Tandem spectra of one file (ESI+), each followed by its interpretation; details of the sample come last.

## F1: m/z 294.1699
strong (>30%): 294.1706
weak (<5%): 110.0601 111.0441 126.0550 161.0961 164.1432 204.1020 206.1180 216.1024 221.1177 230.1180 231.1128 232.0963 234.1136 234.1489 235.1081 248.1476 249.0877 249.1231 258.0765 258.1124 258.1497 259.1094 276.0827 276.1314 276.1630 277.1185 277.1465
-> Tentative composition C16H24NO4+. RT = 1.8 min

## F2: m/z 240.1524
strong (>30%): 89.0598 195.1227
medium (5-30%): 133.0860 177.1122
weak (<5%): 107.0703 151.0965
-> [M+H]+ of C10H22O6, probably pentaethylene glycol, OCCOCCOCCOCCOCCO. What was isolated is the M+1 isotope of that ion. RT = 1.8 min

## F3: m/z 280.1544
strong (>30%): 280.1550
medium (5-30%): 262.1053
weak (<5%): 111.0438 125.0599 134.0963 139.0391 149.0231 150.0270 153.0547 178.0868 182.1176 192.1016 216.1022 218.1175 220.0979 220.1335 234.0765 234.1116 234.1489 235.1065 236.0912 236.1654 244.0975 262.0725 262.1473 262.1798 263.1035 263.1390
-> Composition C15H22NO4+; not identified further. RT = 1.8 min.
Annotated peaks: 111.0438 = C6H7O2+ (C9H15NO2 lost) | 125.0599 = C7H9O2+ (C8H13NO2 lost) | 134.0963 = C9H12N+ (C6H10O4 lost) | 139.0391 = C7H7O3+ (C8H15NO lost) | 149.0231 = C8H5O3+ (C7H17NO lost) | 153.0547 = C8H9O3+ (C7H13NO lost) | 178.0868 = C10H12NO2+ (C5H10O2 lost) | 182.1176 = C10H16NO2+ (C5H6O2 lost) | 192.1016 = C11H14NO2+ (C4H8O2 lost) | 216.1022 = C13H14NO2+ (C2H8O2 lost) | 218.1175 = C13H16NO2+ (C2H6O2 lost) | 220.0979 = C12H14NO3+ (C3H8O lost) | 220.1335 = C13H18NO2+ (C2H4O2 lost) | 234.1489 = C14H20NO2+ (CH2O2 lost) | 236.0912 = C12H14NO4+ (C3H8 lost) | 236.1654 = C14H22NO2+ (CO2 lost) | 280.1550 = C15H22NO4+ (precursor)

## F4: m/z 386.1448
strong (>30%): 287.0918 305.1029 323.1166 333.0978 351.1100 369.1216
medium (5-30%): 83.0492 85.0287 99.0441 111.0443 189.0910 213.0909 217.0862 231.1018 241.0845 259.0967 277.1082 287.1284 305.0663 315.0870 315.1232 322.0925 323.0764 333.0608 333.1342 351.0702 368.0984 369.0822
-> C17H24NO9+; most likely C17H20O9 as [M+NH4]+. No structure assigned. RT = 1.8 min.
Annotated peaks: 83.0492 = C5H7O+ | 85.0287 = C4H5O2+ | 99.0441 = C5H7O2+ | 111.0443 = C6H7O2+ | 189.0910 = C12H13O2+ (C5H11NO7 lost) | 213.0909 = C14H13O2+ (C3H11NO7 lost) | 217.0862 = C13H13O3+ (C4H11NO6 lost) | 231.1018 = C14H15O3+ (C3H9NO6 lost) | 259.0967 = C15H15O4+ (C2H9NO5 lost) | 277.1082 = C15H17O5+ (C2H7NO4 lost) | 287.0918 = C16H15O5+ (CH9NO4 lost) | 305.0663 = C15H13O7+ (C2H11NO2 lost) | 305.1029 = C16H17O6+ (CH7NO3 lost) | 315.0870 = C17H15O6+ (H9NO3 lost) | 322.0925 = C15H16NO7+ (C2H8O2 lost) | 323.0764 = C15H15O8+ (C2H9NO lost) | 333.0978 = C17H17O7+ (2 H2O + NH3 lost)

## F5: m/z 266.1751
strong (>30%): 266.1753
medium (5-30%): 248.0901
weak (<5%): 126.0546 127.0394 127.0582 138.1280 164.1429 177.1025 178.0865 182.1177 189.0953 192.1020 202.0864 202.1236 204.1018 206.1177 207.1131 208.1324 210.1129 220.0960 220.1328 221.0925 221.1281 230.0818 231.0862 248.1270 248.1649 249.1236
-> Mass differences fit H2O to 248.1649, C2H6O to 220.1328, C4H8 to 210.1129. Small ions: 138.1280 C9H16N+, 127.0394 C6H7O3+, 126.0546 C6H8NO2+. RT = 1.6 min

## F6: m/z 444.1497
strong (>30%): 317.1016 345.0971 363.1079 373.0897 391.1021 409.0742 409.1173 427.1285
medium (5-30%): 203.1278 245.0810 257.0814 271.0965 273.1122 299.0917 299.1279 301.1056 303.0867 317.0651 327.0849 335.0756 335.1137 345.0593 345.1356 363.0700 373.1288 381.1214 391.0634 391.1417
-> C19H26NO11+; most likely C19H22O11 as [M+NH4]+. No structure assigned. RT = 1.8 min

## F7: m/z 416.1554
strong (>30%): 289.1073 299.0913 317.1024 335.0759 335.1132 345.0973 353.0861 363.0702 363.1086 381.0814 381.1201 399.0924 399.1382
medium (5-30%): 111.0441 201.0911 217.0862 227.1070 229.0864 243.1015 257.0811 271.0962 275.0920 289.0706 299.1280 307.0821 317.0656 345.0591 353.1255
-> C18H26NO10+; most likely C18H22O10 as [M+NH4]+. No structure assigned. RT = 1.6 min.
Annotated peaks: 111.0441 = C6H7O2+ | 201.0911 = C13H13O2+ | 217.0862 = C13H13O3+ (C5H13NO7 lost) | 227.1070 = C15H15O2+ (C3H11NO8 lost) | 243.1015 = C15H15O3+ (C3H11NO7 lost) | 257.0811 = C15H13O4+ (C3H13NO6 lost) | 271.0962 = C16H15O4+ (C2H11NO6 lost) | 275.0920 = C15H15O5+ (C3H11NO5 lost) | 289.0706 = C15H13O6+ (C3H13NO4 lost) | 289.1073 = C16H17O5+ (C2H9NO5 lost) | 299.0913 = C17H15O5+ (CH11NO5 lost) | 307.0821 = C15H15O7+ (C3H11NO3 lost) | 317.0656 = C16H13O7+ (C2H13NO3 lost) | 317.1024 = C17H17O6+ (CH9NO4 lost) | 335.0759 = C16H15O8+ (C2H11NO2 lost) | 335.1132 = C17H19O7+ (CH7NO3 lost) | 345.0973 = C18H17O7+ (H9NO3 lost) | 353.0861 = C16H17O9+ (C2H9NO lost) | 363.1086 = C18H19O8+ (2 H2O + NH3 lost)

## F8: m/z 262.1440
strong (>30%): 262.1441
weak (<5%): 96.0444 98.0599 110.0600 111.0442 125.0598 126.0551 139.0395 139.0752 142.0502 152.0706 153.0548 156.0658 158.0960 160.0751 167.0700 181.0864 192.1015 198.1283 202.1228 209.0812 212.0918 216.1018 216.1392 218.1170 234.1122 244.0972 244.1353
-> C15H20NO3+; most likely C15H19NO3 as [M+H]+. No structure assigned. RT = 1.7 min.
Annotated peaks: 96.0444 = C5H6NO+ (C10H14O2 lost) | 98.0599 = C5H8NO+ (C10H12O2 lost) | 110.0600 = C6H8NO+ (C9H12O2 lost) | 111.0442 = C6H7O2+ (C9H13NO lost) | 125.0598 = C7H9O2+ (C8H11NO lost) | 126.0551 = C6H8NO2+ (C9H12O lost) | 139.0395 = C7H7O3+ (C8H13N lost) | 139.0752 = C8H11O2+ (C7H9NO lost) | 142.0502 = C6H8NO3+ (C9H12 lost) | 152.0706 = C8H10NO2+ (C7H10O lost) | 153.0548 = C8H9O3+ (C7H11N lost) | 156.0658 = C7H10NO3+ (C8H10 lost) | 158.0960 = C11H12N+ (C4H8O3 lost) | 160.0751 = C10H10NO+ (C5H10O2 lost) | 167.0700 = C9H11O3+ (C6H9N lost) | 181.0864 = C10H13O3+ (C5H7N lost) | 192.1015 = C11H14NO2+ (C4H6O lost) | 198.1283 = C14H16N+ (CH2O2 + H2O lost) | 202.1228 = C13H16NO+ (C2H4O2 lost) | 216.1018 = C13H14NO2+ (C2H6O lost) | 216.1392 = C14H18NO+ (CH2O2 lost) | 218.1170 = C13H16NO2+ (C2H4O lost) | 234.1122 = C13H16NO3+ (C2H4 lost) | 262.1441 = C15H20NO3+ (precursor)
Structure candidates for C15H19NO3 [M+H]+, most likely first: CC1=C2C3OC(=O)C(C)C3CCC2(C)C=CC1=NO (30%) | O=C1C=C2C(CCN3C(=O)CC4CCCCC243)CO1 (20%) | CC1=C2CC34OC3(C)CC3NC34C(C)CC2OC1=O (10%) | other (40%)

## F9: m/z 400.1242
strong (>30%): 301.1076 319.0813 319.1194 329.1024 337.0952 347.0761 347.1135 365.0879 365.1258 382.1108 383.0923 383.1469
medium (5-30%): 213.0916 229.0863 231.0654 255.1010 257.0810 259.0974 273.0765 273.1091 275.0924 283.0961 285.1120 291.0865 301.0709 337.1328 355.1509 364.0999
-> Tentative composition C17H22NO10+. RT = 1.7 min

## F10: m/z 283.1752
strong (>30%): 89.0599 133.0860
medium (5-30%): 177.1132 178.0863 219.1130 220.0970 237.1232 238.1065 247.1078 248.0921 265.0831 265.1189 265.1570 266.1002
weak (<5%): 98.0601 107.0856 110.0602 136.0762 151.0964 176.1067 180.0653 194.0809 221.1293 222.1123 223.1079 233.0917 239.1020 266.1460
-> Small ions: 133.0860 C6H13O3+, 89.0599 C4H9O2+. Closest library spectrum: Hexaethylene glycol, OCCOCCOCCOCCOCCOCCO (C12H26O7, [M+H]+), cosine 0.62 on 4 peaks; too weak to name it. RT = 1.8 min

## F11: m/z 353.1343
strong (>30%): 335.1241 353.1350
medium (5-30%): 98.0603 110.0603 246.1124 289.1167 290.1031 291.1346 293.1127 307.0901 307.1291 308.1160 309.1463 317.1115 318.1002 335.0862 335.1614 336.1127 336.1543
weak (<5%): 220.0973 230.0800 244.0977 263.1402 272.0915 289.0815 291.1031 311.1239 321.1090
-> Tentative composition C16H21N2O7+. RT = 1.7 min.
Annotated peaks: 98.0603 = C5H8NO+ | 110.0603 = C6H8NO+ | 220.0973 = C12H14NO3+ (C4H7NO4 lost) | 244.0977 = C14H14NO3+ (C2H7NO4 lost) | 246.1124 = C14H16NO3+ (C2H5NO4 lost) | 263.1402 = C14H19N2O3+ (C2H2O4 lost) | 272.0915 = C15H14NO4+ (CH7NO3 lost) | 289.0815 = C14H13N2O5+ (C2H8O2 lost) | 289.1167 = C12H19NO7+• | 290.1031 = C15H16NO5+ (CH5NO2 lost) | 291.1346 = C15H19N2O4+ (CH2O3 lost) | 293.1127 = C14H17N2O5+ (C2H4O2 lost) | 307.1291 = C15H19N2O5+ (CH2O2 lost) | 311.1239 = C14H19N2O6+ (C2H2O lost) | 321.1090 = C15H17N2O6+ (CH4O lost) | 335.1241 = C16H19N2O6+ (H2O lost) | 353.1350 = C16H21N2O7+ (precursor)

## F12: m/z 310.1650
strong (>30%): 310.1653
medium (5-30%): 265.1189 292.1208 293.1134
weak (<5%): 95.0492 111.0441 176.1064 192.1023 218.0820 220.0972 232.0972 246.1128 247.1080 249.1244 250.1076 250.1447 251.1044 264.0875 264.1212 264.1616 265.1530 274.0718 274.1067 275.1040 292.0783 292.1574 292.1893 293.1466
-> Tentative composition C16H24NO5+. RT = 1.7 min

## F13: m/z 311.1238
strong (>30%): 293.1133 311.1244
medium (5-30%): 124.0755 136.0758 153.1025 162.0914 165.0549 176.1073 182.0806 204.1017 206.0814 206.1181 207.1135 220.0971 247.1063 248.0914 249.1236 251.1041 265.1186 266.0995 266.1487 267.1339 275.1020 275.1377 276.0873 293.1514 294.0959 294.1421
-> C14H19N2O6+; most likely C14H18N2O6 as [M+H]+. No structure assigned. RT = 1.8 min.
Annotated peaks: 124.0755 = C7H10NO+ (C7H9NO5 lost) | 136.0758 = C8H10NO+ (C6H9NO5 lost) | 153.1025 = C8H13N2O+ (C6H6O5 lost) | 162.0914 = C10H12NO+ (C4H7NO5 lost) | 165.0549 = C9H9O3+ (C5H10N2O3 lost) | 176.1073 = C11H14NO+ (C3H5NO5 lost) | 182.0806 = C9H12NO3+ (C5H7NO3 lost) | 204.1017 = C12H14NO2+ (C2H5NO4 lost) | 206.0814 = C11H12NO3+ (C3H7NO3 lost) | 206.1181 = C12H16NO2+ (C2H3NO4 lost) | 207.1135 = C11H15N2O2+ (C3H4O4 lost) | 220.0971 = C12H14NO3+ (C2H5NO3 lost) | 248.0914 = C13H14NO4+ (CH5NO2 lost) | 249.1236 = C13H17N2O3+ (CH2O3 lost) | 265.1186 = C13H17N2O4+ (CH2O2 lost) | 267.1339 = C13H19N2O4+ (CO2 lost) | 275.1020 = C14H15N2O4+ (2 H2O lost) | 276.0873 = C14H14NO5+ (H2O + NH3 lost) | 293.1133 = C14H17N2O5+ (H2O lost) | 311.1244 = C14H19N2O6+ (precursor)

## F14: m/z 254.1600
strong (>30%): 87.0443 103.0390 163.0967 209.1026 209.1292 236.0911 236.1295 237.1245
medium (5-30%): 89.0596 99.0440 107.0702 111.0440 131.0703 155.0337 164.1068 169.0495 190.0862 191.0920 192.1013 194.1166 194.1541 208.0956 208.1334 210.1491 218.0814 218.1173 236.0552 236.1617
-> C10H24NO6+; most likely C10H20O6 as [M+NH4]+. No structure assigned. RT = 1.9 min.
Annotated peaks: 87.0443 = C4H7O2+ (C6H17NO4 lost) | 89.0596 = C4H9O2+ (C6H15NO4 lost) | 99.0440 = C5H7O2+ (C5H17NO4 lost) | 103.0390 = C4H7O3+ (C6H17NO3 lost) | 107.0702 = C4H11O3+ (C6H13NO3 lost) | 111.0440 = C6H7O2+ (C4H17NO4 lost) | 131.0703 = C6H11O3+ (C4H13NO3 lost) | 163.0967 = C7H15O4+ (C3H9NO2 lost) | 164.1068 = C10H14NO+ (H10O5 lost) | 191.0920 = C8H15O5+ (C2H9NO lost) | 209.1026 = C8H17O6+ (C2H7N lost)

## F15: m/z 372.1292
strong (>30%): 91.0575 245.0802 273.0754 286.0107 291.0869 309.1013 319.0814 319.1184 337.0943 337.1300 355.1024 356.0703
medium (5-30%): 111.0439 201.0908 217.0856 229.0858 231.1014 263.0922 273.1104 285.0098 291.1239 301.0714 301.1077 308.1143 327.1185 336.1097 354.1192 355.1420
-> Tentative composition C16H22NO9+. RT = 1.8 min

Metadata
Source given for the study: Ocean Environmental Samples
Acquired on: Q Exactive
Method: Q Exactive
Project: 220420 EcoHABMBARI0421 EnvMetabOrbi
